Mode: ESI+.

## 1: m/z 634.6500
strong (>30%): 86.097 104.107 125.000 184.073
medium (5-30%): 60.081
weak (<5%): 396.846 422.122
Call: Fragments with one fitting formula: 104.107 C5H14NO+, 86.097 C5H12N+, 60.081 C3H10N+. Retention time: 337 s.

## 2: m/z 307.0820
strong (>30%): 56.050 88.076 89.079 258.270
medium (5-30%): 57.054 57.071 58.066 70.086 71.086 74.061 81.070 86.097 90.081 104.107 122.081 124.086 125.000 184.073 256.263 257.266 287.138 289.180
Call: Best ion formula, uncertain: C16H11N4O3+. The call may need more than this one scan. Retention time: 337 s.

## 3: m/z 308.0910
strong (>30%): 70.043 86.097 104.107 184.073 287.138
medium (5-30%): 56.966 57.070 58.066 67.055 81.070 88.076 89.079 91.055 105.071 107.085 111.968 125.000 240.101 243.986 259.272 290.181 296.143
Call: Fragments with one fitting formula: 105.071 C8H9+, 104.107 C5H14NO+, 91.055 C7H7+, 88.076 C4H10NO+, 86.097 C5H12N+, 81.070 C6H9+, 67.055 C5H7+, 58.066 C3H8N+, 57.070 C4H9+. Retention time: 337 s.

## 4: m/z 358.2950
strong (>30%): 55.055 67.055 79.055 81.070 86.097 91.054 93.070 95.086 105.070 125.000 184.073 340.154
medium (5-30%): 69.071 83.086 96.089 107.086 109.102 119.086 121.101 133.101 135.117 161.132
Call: Fragments with one fitting formula: 135.117 C10H15+, 121.101 C9H13+, 119.086 C9H11+, 109.102 C8H13+, 107.086 C8H11+, 95.086 C7H11+, 93.070 C7H9+, 91.054 C7H7+, 86.097 C5H12N+, 83.086 C6H11+, 81.070 C6H9+, 79.055 C6H7+, 69.071 C5H9+, 67.055 C5H7+, 55.055 C4H7+. Retention time: 337 s.

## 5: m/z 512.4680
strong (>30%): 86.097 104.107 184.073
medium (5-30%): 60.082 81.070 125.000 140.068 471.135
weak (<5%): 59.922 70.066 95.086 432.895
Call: Fragments with one fitting formula: 104.107 C5H14NO+, 86.097 C5H12N+, 81.070 C6H9+, 60.082 C3H10N+. Retention time: 338 s.

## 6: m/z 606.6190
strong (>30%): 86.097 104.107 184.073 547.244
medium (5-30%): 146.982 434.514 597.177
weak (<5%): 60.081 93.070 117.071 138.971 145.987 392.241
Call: Fragments with one fitting formula: 104.107 C5H14NO+, 86.097 C5H12N+. Retention time: 338 s.

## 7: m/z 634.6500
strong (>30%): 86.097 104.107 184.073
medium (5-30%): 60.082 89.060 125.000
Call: Fragments with one fitting formula: 104.107 C5H14NO+, 89.060 C4H9O2+, 86.097 C5H12N+, 60.082 C3H10N+. Retention time: 338 s.

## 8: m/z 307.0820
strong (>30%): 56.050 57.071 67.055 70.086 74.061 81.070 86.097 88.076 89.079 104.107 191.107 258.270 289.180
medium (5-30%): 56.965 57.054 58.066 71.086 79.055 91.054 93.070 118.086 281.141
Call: Best ion formula, uncertain: C16H11N4O3+. The call may need more than this one scan. Retention time: 339 s.

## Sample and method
Sample origin: Papio
Mass spectrometer: Q Exactive
Preparation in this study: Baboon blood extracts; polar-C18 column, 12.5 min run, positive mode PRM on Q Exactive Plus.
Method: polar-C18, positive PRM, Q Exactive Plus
Material: blood
Project: Massive UTEP BB Pos PRM 04192019
